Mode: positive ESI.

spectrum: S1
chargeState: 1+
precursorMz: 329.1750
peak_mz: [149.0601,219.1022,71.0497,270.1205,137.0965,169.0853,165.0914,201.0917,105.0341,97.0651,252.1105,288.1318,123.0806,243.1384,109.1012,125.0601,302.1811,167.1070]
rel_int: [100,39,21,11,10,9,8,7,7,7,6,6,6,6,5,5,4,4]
ann: ["C9H9O2+","C13H15O3+","C4H7O+",null,"C9H13O+",null,"C10H13O2+","C13H13O2+","C7H5O+","C6H9O+",null,null,"C8H11O+","C16H19O2+ (C4H6O2 lost)","C8H13+","C7H9O2+",null,"C10H15O2+"]
Assignment: Likely formula C20H24O4 ([M+H]+, ion C20H25O4+). (p = 0.73). Retention 298 s.

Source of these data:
Species: Homo sapiens
Instrument: Q Exactive
Treatment: peroxymonosulfate bleaching
Material: tooth crown (enamel and dentin)
Method: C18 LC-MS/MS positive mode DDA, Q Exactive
Data set: phase 3 300 human teeth samples
